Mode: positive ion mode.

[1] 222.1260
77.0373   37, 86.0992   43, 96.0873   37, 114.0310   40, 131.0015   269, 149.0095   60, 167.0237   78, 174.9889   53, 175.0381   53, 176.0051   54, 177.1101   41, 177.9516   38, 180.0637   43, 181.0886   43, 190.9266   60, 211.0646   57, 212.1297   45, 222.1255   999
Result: Not annotated. RT = 10.0 min

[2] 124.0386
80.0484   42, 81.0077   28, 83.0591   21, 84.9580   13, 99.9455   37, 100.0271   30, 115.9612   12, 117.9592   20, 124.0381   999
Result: The ion is C6H6NO2+. This scan alone may not settle the call. RT = 10.0 min

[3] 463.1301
75.0452   120, 133.0245   152 C6H4F3+, 191.0042   135, 203.0582   131, 207.0315   269, 208.0328   131, 223.0648   999 C14H8FN2+, 224.0619   135, 225.0439   599, 227.0411   149, 281.0466   308, 283.0252   198, 297.0798   138 C20H10FN2+, 299.0608   617, 301.0549   142, 304.6683   128, 371.0979   294, 460.2904   124
Result: Tentative composition C23H22F3N2O3S+. RT = 10.1 min

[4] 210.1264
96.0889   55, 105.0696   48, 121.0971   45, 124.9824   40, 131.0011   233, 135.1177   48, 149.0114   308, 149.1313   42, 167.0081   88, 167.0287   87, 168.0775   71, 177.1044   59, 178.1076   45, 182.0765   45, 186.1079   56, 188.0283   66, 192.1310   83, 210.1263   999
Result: Low-mass fragments fit 105.0696 C8H9+. RT = 10.2 min

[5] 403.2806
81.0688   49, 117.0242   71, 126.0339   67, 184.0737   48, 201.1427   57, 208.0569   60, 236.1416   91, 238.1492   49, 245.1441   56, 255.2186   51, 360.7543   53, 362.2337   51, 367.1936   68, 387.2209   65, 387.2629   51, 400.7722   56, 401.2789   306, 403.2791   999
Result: Tentative composition C23H40NaO4+. This ion alone may not settle the call. RT = 10.3 min

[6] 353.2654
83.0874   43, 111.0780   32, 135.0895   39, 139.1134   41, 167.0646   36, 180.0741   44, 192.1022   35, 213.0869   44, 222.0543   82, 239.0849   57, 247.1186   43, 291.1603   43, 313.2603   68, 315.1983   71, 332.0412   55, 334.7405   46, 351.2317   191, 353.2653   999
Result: The ion is C19H38NaO4+. This ion alone may not settle the call. RT = 10.3 min

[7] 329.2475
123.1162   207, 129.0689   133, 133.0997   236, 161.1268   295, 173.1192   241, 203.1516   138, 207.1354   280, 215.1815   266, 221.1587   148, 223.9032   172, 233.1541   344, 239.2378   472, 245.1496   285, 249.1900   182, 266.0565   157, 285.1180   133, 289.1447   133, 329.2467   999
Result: Tentative composition C22H33O2+. This scan alone may not settle the call. Much of the strong signal is not assigned to this ion. RT = 10.3 min

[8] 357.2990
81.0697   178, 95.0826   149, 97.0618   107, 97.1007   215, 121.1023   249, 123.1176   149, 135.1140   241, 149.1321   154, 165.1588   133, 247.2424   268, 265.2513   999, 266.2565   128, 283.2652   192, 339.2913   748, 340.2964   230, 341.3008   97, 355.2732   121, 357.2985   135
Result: The ion is C21H41O4+. This scan alone may not settle the call. RT = 10.3 min

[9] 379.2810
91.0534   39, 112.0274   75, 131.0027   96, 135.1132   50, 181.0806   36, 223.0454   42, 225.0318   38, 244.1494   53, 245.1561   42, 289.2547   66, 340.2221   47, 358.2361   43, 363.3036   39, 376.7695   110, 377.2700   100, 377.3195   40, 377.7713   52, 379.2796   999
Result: The ion is C21H40NaO4+. This ion alone may not settle the call. RT = 10.4 min

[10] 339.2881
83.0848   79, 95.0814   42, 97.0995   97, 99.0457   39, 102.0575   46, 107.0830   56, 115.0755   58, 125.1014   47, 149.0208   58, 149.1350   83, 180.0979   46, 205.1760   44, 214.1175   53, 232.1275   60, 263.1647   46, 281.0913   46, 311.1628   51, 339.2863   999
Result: Tentative composition C21H39O3+. Possibly formed in the source. RT = 10.4 min

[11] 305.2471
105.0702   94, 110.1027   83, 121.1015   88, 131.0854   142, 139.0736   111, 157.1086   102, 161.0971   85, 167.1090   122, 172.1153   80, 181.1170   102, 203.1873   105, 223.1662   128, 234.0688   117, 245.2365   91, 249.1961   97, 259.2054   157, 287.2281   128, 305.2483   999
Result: Mass differences fit C2H6O to 259.2054. Low-mass fragments fit 131.0854 C10H11+. RT = 10.4 min

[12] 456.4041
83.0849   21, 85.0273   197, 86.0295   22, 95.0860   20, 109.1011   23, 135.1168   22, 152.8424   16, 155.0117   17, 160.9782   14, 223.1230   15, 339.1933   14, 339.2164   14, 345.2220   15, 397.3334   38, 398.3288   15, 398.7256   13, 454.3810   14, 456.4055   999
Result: Tentative formulas, best first: C27H54NO4+ (30% of fragment height). Low-mass fragments fit 109.1011 C8H13+, 85.0273 C4H5O2+, 83.0849 C6H11+. RT = 10.4 min

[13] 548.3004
111.0429   73 C6H7O2+, 119.0847   999 C9H11+, 120.0896   141, 121.1041   51, 133.0642   282 C9H9O+, 135.0788   182 C9H11O+, 173.0973   53, 177.0933   58, 263.1299   283 C18H17NO+•, 264.1294   77, 397.1987   150 C25H25N4O+, 411.1764   45, 527.3555   45, 531.2709   621 C34H35N4O2+ (loss of NH3), 532.2784   154 C34H36N4O2+•, 533.2928   55, 536.9998   55, 546.3589   50
Result: Tentative composition C34H38N5O2+. RT = 10.6 min

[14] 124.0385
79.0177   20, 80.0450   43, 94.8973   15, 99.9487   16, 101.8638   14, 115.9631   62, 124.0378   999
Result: The ion is C6H6NO2+. This scan alone may not settle the call. RT = 10.7 min

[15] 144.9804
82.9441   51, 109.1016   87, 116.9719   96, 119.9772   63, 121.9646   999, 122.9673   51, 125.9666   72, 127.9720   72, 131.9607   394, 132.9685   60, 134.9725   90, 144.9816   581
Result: Likely inorganic or metal-containing ion. RT = 10.7 min

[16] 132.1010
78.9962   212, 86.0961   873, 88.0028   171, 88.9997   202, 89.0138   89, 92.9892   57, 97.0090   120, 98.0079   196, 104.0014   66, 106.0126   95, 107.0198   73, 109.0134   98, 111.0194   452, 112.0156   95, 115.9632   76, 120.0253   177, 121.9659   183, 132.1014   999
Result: The ion is C6H14NO2+. This scan alone may not settle the call. RT = 10.7 min

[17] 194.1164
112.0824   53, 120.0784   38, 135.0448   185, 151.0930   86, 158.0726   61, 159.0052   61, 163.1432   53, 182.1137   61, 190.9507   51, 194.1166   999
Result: Tentative composition C11H16NO2+. This scan alone may not settle the call. RT = 10.7 min

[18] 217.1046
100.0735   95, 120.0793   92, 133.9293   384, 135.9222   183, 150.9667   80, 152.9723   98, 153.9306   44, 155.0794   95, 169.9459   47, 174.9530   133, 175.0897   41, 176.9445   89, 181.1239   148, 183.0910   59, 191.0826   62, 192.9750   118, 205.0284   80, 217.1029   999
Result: Likely inorganic or metal-containing ion. This scan alone may not settle the call. RT = 10.8 min

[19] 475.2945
146.1072   103 C11H14+•, 148.1183   126, 218.0184   130, 240.1087   135, 251.0428   459, 252.0507   446 C14H8N2O3+•, 286.9662   108, 307.1055   257 C18H15N2O3+, 363.1679   999 C22H23N2O3+, 369.6783   108, 418.0894   207, 419.2432   981 C27H33NO3+•, 420.2353   140, 423.9984   122, 471.3467   180, 472.3320   243, 472.9709   122, 475.2950   518 C30H39N2O3+ precursor
Result: Tentative composition C30H39N2O3+. RT = 10.8 min

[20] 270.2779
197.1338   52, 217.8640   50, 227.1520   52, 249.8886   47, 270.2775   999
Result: Tentative composition C17H36NO+. This scan alone may not settle the call. RT = 10.8 min

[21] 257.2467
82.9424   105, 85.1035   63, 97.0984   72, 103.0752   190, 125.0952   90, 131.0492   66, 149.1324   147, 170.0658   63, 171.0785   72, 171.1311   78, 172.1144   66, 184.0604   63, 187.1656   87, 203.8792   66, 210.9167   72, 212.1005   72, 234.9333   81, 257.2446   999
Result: Likely formula C16H32O2 ([M+H]+, ion C16H33O2+). RT = 10.9 min

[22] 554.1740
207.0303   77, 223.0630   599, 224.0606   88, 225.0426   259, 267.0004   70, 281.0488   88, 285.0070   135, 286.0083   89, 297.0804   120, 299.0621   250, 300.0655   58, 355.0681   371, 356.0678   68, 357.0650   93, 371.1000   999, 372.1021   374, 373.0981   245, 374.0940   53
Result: Likely siloxane background ion. RT = 11.0 min

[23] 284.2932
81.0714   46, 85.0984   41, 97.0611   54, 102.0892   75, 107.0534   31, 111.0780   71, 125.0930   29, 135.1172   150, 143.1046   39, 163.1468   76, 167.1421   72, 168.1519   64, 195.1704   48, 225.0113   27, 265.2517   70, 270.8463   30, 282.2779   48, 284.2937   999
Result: Tentative composition C18H38NO+. This scan alone may not settle the call. RT = 11.0 min

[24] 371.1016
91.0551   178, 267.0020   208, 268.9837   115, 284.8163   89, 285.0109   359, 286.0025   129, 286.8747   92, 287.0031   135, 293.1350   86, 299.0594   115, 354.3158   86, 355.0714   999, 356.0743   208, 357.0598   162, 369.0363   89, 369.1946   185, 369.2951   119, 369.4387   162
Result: Likely siloxane background ion. RT = 11.0 min

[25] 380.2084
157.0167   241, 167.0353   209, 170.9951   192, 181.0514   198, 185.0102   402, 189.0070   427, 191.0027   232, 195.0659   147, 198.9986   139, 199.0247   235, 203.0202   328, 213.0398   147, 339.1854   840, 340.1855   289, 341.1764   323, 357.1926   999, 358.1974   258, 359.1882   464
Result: Likely metal adduct ion. RT = 11.0 min

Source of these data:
Source: Mus musculus
MS platform: maXis
Data set: CalTech murine model autism study
Accession: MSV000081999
